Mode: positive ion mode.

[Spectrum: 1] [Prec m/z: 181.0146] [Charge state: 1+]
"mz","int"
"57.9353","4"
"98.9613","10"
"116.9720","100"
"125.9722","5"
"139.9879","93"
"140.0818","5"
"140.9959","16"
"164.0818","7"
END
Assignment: Reads as inorganic or metal-containing ion. Eluted at 389 s.

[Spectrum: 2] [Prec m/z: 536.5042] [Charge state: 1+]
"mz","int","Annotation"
"82.0653","5","C5H8N+"
"250.2530","9","C17H32N+"
"262.2528","100","C18H32N+"
"263.2561","17",""
"264.2685","6","C18H34N+"
"280.2631","11","C18H34NO+"
"282.2788","7","C18H36NO+"
END
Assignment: A weak lead: Cer 34:2;O2, C34H65NO3, [M+H]+. Eluted at 387 s.

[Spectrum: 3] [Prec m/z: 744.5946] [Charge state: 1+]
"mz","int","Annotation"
"59.0497","21","C3H7O+"
"117.0914","4","C6H13O2+"
"236.2379","27","C16H30N+"
"252.2692","16","C17H34N+"
"264.2688","100","C18H34N+"
"265.2725","9",""
"282.2790","9","C18H36NO+"
"311.3205","4",""
"418.7858","4",""
"566.0151","4",""
END
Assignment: Likely formula C42H81NO9 ([M+H]+, ion C42H82NO9+). A better scan would help confirm this. Eluted at 393 s.

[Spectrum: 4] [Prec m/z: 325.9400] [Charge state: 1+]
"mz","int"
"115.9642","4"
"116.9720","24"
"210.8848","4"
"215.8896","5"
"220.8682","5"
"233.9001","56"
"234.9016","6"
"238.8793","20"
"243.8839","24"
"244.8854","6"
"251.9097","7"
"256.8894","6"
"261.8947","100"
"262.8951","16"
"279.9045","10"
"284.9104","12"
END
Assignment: Reads as inorganic or metal-containing ion. Eluted at 383 s.

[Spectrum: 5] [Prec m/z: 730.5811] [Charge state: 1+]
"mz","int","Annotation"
"57.0706","5","C4H9+"
"59.0496","17","C3H7O+"
"87.0443","16","C4H7O2+"
"236.2375","4","C16H30N+"
"250.2539","14","C17H32N+"
"252.2684","17","C17H34N+"
"256.7768","4",""
"264.2681","100","C18H34N+"
"265.2728","20",""
"278.2848","8","C19H36N+"
"282.2793","5","C18H36NO+"
"353.2969","4",""
"445.1167","4",""
"532.5049","14",""
"657.4249","4",""
END
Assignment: Best ion formula, uncertain: C41H80NO9+. Another ion of the same compound would help confirm this. Eluted at 377 s.

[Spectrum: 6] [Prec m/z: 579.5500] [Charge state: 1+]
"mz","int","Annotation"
"57.0704","5","C4H9+"
"59.0499","7","C3H7O+"
"60.0449","44","C2H6NO+"
"76.0242","5",""
"81.0702","7","C6H9+"
"95.0859","7","C7H11+"
"124.1051","6",""
"262.2532","10","C18H32N+"
"264.2675","8","C18H34N+"
"280.2630","14","C18H34NO+"
"281.2954","32","C18H37N2+"
"282.2777","100","C18H36NO+"
"283.2837","8",""
"295.2738","14","C18H35N2O+"
"296.2577","13","C18H34NO2+"
"297.1830","6",""
"299.3047","6","C18H39N2O+"
"310.3095","13","C20H40NO+"
"323.3067","24","C20H39N2O+"
"324.2885","81","C20H38NO2+"
"325.2937","24",""
"341.3161","10","C20H41N2O2+"
"555.5665","7",""
"579.5458","11","C36H71N2O3+ precursor"
END
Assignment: Likely formula C36H70N2O3 ([M+H]+, ion C36H71N2O3+). Eluted at 376 s.
Ranked candidates for C36H70N2O3 [M+H]+: CCCCCCCCCCCCCCCC(=O)NCCN(C(C)=O)C(=O)CCCCCCCCCCCCCCC (in silico) (0.13) | CCCCCCCCCCCCCCCC(=O)N(CCNC(C)=O)C(=O)CCCCCCCCCCCCCCC (in silico) (0.03) | something else (0.84)

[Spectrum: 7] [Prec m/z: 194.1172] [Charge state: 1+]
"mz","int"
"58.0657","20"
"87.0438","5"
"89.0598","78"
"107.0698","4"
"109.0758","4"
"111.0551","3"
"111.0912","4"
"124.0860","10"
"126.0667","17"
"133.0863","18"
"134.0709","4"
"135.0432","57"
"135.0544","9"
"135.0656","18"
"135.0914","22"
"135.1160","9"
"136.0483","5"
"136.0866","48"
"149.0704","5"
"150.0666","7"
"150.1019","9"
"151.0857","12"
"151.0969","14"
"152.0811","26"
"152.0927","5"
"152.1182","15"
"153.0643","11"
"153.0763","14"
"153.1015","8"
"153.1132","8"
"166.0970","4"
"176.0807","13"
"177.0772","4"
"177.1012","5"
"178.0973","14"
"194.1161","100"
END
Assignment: Best ion formula, uncertain: C11H16NO2+. A better scan would help confirm this. Eluted at 390 s.

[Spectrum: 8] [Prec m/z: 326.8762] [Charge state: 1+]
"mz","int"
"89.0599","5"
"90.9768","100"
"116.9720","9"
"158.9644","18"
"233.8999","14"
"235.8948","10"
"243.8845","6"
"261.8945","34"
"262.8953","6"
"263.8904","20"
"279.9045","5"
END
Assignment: Reads as inorganic or metal-containing ion. Eluted at 392 s.

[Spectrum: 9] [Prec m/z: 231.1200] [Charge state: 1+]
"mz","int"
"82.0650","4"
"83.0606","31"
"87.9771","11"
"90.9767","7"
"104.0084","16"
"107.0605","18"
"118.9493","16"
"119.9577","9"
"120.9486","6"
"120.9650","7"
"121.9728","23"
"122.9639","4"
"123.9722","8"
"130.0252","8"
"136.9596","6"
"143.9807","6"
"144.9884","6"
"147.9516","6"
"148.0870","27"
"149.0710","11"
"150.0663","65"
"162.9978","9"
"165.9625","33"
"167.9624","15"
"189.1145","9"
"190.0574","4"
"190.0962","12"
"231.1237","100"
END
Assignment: By mass alone: 107.0605 C6H7N2+, 83.0606 C4H7N2+, 82.0650 C5H8N+. Eluted at 390 s.

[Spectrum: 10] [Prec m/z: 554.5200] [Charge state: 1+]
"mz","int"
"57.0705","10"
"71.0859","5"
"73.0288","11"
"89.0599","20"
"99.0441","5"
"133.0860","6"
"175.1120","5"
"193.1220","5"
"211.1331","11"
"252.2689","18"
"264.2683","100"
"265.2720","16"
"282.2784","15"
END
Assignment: By mass alone: 89.0599 C4H9O2+, 73.0288 C3H5O2+, 57.0705 C4H9+. Eluted at 384 s.

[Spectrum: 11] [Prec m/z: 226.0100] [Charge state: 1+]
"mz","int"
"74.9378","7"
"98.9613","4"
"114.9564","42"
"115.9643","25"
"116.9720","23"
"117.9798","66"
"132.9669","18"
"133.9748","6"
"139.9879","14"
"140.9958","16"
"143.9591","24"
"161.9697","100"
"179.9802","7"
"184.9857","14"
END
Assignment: Reads as inorganic or metal-containing ion. Eluted at 378 s.

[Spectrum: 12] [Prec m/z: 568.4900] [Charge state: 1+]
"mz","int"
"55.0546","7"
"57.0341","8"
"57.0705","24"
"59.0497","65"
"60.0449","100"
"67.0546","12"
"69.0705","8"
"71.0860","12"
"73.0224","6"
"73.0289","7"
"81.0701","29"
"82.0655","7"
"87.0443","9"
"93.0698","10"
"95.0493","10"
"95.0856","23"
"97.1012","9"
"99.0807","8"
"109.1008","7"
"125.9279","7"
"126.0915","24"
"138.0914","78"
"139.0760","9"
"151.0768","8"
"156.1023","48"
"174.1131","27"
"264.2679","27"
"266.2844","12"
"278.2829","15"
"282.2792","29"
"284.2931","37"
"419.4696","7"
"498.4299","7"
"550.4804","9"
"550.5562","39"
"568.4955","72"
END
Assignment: Ranked ion formulas (unconfirmed): C34H66NO5+ 0.78. Top candidate: [M+H]+ of C34H65NO5. Assuming C34H66NO5+: fragments: 550.4804 C34H64NO4+, 498.4299 C33H56NO2+, 284.2931 C18H38NO+, 282.2792 C18H36NO+, 278.2829 C19H36N+, 266.2844 C18H36N+, 264.2679 C18H34N+, 174.1131 C8H16NO3+, 156.1023 C8H14NO2+, 139.0760 C8H11O2+, 138.0914 C8H12NO+, 126.0915 C7H12NO+, 109.1008 C8H13+, 99.0807 C6H11O+, 97.1012 C7H13+, 95.0856 C7H11+, 95.0493 C6H7O+, 93.0698 C7H9+, 87.0443 C4H7O2+, 82.0655 C5H8N+, 81.0701 C6H9+, 73.0289 C3H5O2+, 71.0860 C5H11+, 69.0705 C5H9+, 67.0546 C5H7+, 60.0449 C2H6NO+, 59.0497 C3H7O+, 57.0705 C4H9+, 57.0341 C3H5O+, 55.0546 C4H7+. Eluted at 378 s.

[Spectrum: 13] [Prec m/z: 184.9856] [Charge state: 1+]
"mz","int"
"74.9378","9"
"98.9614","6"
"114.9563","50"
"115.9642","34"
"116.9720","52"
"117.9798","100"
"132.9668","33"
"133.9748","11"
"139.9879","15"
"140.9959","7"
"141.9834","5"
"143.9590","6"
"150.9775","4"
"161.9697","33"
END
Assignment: Reads as inorganic or metal-containing ion. Eluted at 386 s.

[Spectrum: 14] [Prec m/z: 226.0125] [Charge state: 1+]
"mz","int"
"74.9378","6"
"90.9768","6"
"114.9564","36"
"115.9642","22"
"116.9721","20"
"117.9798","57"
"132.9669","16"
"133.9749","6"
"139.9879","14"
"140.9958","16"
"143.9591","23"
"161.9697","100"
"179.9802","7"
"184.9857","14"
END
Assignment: Reads as inorganic or metal-containing ion. Eluted at 388 s.

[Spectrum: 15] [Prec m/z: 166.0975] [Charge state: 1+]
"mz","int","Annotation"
"84.0446","7","C4H6NO+ (loss of C4H6N2)"
"85.0398","9","C3H5N2O+ (loss of C5H7N)"
"124.0870","100","C6H10N3+ (loss of C2H2O)"
"125.0711","10","C6H9N2O+ (loss of C2H3N)"
"125.0823","8",""
"125.0906","6",""
"126.0663","5","C5H8N3O+ (loss of C3H4)"
"149.0711","7","C8H9N2O+ (loss of NH3)"
"166.0976","38","C8H12N3O+ precursor"
END
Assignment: Composition C8H12N3O+; not identified further. A better scan would help confirm this. Eluted at 379 s.

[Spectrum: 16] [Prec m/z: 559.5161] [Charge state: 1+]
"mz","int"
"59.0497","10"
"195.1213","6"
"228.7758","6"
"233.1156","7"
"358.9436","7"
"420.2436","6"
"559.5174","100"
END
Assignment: Best ion formula, uncertain: C36H67N2O2+. A better scan would help confirm this. Eluted at 384 s.

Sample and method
Organism: Homo sapiens
Instrument: Q Exactive
This injection: time: day 2; material: feces; extract: ethanol-water (9:1); method: C18 reverse phase, positive ESI, Q Exactive
